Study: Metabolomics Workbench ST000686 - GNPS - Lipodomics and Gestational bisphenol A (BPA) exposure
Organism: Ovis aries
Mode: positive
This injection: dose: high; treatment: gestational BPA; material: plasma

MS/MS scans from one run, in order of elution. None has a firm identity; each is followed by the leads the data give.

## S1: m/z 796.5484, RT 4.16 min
184.073 15 C5H15NO4P+
613.482 9
737.474 15 C41H70O9P+ (C3H9N lost)
778.539 45 C44H77NO8P+ (H2O lost)
794.000 1
796.547 100 precursor
Best ion formula, uncertain: C44H79NO9P+. Confidence 0.58.

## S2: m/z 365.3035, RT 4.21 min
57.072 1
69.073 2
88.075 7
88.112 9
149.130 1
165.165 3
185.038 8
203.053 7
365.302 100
Fragments with one fitting formula: 165.165 C12H21+, 88.112 C5H14N+, 88.075 C4H10NO+. No confident formula. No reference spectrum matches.

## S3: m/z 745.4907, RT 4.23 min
163.111 4 C11H15O+
203.144 2
219.174 100 C15H23O+
672.399 2
685.549 2
728.467 14 C44H62N3O6+ (NH3 lost)
745.492 82 precursor
[M+NH4]+ of C44H61N3O6; best candidate, uncertain: CC(C)(C)c1cc(Cn2c(=O)n(Cc3cc(C(C)(C)C)c(O)c(C(C)(C)C)c3)c(=O)n(Cc3cc(C(C)(C)C)c(O)c(C(C)(C)C)c3)c2=O)ccc1O. Confidence 0.67.
Structure candidates for C44H61N3O6 [M+NH4]+, most likely first: CC(C)(C)c1cc(Cn2c(=O)n(Cc3cc(C(C)(C)C)c(O)c(C(C)(C)C)c3)c(=O)n(Cc3cc(C(C)(C)C)c(O)c(C(C)(C)C)c3)c2=O)ccc1O (67%); other (33%)
